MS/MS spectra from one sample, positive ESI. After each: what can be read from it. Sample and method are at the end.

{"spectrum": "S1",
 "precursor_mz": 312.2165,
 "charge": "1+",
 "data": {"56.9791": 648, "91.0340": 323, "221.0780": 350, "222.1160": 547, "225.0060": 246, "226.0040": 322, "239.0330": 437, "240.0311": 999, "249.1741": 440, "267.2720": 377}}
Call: No confident match or formula. Eluted at 35.2 min.

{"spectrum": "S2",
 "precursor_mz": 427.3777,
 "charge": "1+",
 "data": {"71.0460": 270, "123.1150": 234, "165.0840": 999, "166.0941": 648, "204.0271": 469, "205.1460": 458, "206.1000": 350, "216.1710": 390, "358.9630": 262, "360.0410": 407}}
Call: The ion is C26H51O4+. This scan alone may not settle the call. Some main peaks are unassigned, so the spectrum may be mixed. Eluted at 35.2 min.

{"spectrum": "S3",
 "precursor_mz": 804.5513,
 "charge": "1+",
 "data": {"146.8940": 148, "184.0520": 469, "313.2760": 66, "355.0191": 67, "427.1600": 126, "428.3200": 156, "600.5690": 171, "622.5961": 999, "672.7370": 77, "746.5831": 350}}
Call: Tentative composition C44H80NNaO8P+. Eluted at 35.2 min.

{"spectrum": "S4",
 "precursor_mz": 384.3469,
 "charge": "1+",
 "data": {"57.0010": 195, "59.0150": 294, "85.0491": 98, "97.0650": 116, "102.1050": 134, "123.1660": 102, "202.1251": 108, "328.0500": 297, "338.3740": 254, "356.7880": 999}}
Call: No annotation. Eluted at 35.2 min.

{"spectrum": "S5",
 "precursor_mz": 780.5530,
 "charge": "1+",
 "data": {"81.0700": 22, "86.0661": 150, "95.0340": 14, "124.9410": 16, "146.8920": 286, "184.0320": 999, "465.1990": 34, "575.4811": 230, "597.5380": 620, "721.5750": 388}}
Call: The ion is C44H79NO8P+. This scan alone may not settle the call. Eluted at 35.2 min.

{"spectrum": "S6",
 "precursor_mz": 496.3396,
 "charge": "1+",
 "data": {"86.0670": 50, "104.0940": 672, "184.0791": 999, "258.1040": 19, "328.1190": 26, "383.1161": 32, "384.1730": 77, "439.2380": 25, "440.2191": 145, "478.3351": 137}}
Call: The ion is C24H51NO7P+. Some main peaks are unassigned, so the spectrum may be mixed. Eluted at 35.2 min.

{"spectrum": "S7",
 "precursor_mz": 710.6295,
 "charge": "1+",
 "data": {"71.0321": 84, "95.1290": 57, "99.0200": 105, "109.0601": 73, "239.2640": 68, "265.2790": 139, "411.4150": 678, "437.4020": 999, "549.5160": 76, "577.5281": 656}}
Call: The ion is C43H84NO6+. This scan alone may not settle the call. Eluted at 35.2 min.

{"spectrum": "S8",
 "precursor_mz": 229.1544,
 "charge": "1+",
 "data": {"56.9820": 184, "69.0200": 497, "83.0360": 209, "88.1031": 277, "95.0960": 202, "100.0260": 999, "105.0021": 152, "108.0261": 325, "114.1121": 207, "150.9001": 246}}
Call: Tentative composition C11H21N2O3+. This scan alone may not settle the call. Eluted at 35.2 min.

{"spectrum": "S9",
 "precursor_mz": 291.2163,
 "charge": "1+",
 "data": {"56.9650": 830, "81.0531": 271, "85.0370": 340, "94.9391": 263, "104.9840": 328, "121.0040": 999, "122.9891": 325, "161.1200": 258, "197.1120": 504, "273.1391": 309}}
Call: Unknown. Eluted at 35.2 min.

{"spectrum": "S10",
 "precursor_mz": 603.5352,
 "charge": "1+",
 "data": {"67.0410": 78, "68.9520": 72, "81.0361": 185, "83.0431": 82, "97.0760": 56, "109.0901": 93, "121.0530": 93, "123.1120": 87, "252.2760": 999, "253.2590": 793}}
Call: Tentative composition C39H71O4+. Some main peaks are unassigned, so the spectrum may be mixed. Eluted at 35.2 min.

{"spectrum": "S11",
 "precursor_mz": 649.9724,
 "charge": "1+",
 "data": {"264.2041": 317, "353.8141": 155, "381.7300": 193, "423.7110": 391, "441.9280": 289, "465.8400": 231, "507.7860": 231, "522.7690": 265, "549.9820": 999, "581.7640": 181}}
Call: Likely inorganic or metal-containing ion. Eluted at 35.2 min.

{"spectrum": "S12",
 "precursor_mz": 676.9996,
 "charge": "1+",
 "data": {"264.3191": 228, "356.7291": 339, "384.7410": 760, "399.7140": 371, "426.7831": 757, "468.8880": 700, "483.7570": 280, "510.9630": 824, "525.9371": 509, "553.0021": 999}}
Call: Likely inorganic or metal-containing ion. Eluted at 35.2 min.

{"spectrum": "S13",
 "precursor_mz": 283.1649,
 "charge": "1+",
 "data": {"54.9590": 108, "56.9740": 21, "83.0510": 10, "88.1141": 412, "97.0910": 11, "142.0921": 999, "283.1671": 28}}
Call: Tentative composition C14H23N2O4+. This scan alone may not settle the call. Some main peaks are unassigned, so the spectrum may be mixed. Eluted at 35.2 min.

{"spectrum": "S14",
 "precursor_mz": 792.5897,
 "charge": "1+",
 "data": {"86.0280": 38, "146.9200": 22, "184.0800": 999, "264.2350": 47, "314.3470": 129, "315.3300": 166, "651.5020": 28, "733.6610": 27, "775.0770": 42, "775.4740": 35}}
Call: The ion is C46H83NO7P+. This scan alone may not settle the call. Eluted at 35.2 min.

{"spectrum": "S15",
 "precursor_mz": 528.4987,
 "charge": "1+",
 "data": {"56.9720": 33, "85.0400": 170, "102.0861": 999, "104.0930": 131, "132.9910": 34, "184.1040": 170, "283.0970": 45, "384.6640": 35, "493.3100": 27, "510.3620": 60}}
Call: Tentative composition C32H66NO4+. Some main peaks are unassigned, so the spectrum may be mixed. Eluted at 35.2 min.

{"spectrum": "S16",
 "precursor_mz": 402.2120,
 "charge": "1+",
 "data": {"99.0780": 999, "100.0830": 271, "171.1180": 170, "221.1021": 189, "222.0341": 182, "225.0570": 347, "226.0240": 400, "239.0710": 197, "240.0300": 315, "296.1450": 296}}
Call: Likely siloxane background ion. This scan alone may not settle the call. Eluted at 35.2 min.

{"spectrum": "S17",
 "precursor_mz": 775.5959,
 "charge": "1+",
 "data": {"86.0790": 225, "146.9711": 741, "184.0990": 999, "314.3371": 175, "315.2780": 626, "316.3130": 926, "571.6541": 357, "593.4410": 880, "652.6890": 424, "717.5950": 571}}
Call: Likely the lipid PC 34:2 (C42H80NO8P, [M+NH4]+). Eluted at 35.2 min.
Peak assignments: 146.9711: C3H2NO4P+•; 184.0990: C12H12N2+•; 315.2780: C21H35N2+

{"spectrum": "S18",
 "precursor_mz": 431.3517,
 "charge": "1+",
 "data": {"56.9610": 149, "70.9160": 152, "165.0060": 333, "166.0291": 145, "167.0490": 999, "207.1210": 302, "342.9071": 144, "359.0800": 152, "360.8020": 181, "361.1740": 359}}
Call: Tentative composition C28H47O3+. Some main peaks are unassigned, so the spectrum may be mixed. Eluted at 35.2 min.

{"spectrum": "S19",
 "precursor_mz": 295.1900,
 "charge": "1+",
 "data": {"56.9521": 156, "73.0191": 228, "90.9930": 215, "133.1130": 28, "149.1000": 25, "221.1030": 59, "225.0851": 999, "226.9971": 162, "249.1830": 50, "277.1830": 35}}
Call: Likely siloxane background ion. This scan alone may not settle the call. Eluted at 35.2 min.

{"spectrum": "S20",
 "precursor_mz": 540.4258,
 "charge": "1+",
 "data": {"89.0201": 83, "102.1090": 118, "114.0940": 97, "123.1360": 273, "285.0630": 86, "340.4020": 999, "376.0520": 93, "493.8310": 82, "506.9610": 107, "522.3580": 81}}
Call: Tentative composition C31H58NO6+. Eluted at 35.3 min.

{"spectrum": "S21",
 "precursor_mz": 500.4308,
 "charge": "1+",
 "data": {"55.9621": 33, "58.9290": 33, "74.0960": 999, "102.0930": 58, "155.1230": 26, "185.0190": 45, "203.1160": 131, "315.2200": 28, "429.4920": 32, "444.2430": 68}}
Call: Tentative formulas, best first: C29H58NO5+ (23% of fragment height). Eluted at 35.3 min.

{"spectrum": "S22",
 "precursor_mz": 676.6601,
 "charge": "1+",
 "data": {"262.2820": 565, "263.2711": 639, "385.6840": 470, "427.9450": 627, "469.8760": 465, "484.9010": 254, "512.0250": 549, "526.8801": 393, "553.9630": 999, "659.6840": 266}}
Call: Tentative composition C44H86NO3+. Some main peaks are unassigned, so the spectrum may be mixed. Eluted at 35.3 min.

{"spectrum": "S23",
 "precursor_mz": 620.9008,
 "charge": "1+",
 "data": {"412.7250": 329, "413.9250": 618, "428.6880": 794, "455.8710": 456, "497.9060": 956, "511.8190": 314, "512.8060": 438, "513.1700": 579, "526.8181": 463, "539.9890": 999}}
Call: Likely inorganic or metal-containing ion. Eluted at 35.3 min.

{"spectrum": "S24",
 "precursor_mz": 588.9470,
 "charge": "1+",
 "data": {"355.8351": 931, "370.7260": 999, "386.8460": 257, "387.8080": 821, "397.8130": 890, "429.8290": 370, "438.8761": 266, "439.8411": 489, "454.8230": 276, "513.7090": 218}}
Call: Likely inorganic or metal-containing ion. Eluted at 35.3 min.

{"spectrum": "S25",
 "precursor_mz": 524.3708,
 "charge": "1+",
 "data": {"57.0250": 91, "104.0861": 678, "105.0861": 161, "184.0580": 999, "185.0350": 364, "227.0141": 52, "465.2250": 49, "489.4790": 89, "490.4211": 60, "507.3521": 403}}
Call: The ion is C26H55NO7P+. This scan alone may not settle the call. Eluted at 35.3 min.

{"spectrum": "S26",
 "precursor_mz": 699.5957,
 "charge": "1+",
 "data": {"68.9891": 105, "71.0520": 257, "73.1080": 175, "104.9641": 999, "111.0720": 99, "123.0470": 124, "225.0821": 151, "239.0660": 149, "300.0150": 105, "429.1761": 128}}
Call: Likely formula C42H82O5S ([M+H]+, ion C42H83O5S+). This scan alone may not settle the call. Eluted at 35.3 min.
Peak assignments: 104.9641: C2HO3S+; 123.0470: C4H11O2S+
Structure candidates for C42H82O5S [M+H]+, most likely first: octadecyl 3-(3-octadecoxy-3-oxopropyl)sulfinylpropanoate, CCCCCCCCCCCCCCCCCCOC(=O)CCS(=O)CCC(=O)OCCCCCCCCCCCCCCCCCC 30%; CC(C)CCCCCCCCCCCCCCCOC(=O)CC[S+]([O-])CCC(=O)OCCCCCCCCCCCCCCCC(C)C (in silico) 3%; something else 67%

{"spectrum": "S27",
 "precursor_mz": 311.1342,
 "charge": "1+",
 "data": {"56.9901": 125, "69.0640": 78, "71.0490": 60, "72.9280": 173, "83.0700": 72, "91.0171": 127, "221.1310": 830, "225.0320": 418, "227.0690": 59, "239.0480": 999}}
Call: Likely siloxane background ion. This scan alone may not settle the call. Eluted at 35.3 min.

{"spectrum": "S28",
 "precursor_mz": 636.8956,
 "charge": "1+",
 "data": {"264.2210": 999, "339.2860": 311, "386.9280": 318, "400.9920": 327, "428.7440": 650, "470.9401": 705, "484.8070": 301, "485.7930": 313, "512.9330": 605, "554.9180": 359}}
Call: Likely inorganic or metal-containing ion. Eluted at 35.3 min.

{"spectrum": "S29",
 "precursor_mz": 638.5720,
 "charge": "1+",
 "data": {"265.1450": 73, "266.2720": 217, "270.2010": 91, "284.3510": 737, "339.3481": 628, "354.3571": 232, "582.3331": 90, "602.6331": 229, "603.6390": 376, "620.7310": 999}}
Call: Tentative composition C39H76NO5+. Some main peaks are unassigned, so the spectrum may be mixed. Eluted at 35.3 min.

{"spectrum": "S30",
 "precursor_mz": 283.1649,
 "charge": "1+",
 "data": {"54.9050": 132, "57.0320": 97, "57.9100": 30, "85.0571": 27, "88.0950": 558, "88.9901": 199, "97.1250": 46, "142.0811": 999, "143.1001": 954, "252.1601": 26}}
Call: Tentative composition C14H23N2O4+. This scan alone may not settle the call. Some main peaks are unassigned, so the spectrum may be mixed. Eluted at 35.3 min.

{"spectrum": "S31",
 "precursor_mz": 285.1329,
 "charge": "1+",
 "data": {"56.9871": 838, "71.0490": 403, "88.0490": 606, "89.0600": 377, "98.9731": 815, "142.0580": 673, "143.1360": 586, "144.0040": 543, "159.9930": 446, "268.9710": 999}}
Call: No annotation. Eluted at 35.3 min.

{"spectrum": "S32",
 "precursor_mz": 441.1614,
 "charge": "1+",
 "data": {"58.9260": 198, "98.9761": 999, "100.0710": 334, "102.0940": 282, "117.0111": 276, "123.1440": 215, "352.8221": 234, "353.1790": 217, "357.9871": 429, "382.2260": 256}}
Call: Unknown. Eluted at 35.3 min.

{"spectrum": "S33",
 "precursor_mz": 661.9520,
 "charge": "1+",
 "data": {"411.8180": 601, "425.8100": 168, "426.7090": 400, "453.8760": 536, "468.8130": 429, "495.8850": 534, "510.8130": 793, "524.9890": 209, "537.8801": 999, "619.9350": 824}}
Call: Likely inorganic or metal-containing ion. Eluted at 35.3 min.

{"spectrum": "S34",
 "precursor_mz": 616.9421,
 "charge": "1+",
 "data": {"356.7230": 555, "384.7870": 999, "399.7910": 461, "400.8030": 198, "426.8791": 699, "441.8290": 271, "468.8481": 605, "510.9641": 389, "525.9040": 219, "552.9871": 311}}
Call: Likely inorganic or metal-containing ion. Eluted at 35.3 min.

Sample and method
Sample origin: Homo sapiens
Acquired on: Orbitrap Eclipse
Study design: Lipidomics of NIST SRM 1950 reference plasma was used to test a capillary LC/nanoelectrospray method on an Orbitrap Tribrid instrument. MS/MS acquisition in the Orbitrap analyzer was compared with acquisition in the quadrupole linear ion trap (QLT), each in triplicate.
Sample: method: MS/MS in quadrupole linear ion trap; material: plasma (NIST SRM 1950 reference material)
Project: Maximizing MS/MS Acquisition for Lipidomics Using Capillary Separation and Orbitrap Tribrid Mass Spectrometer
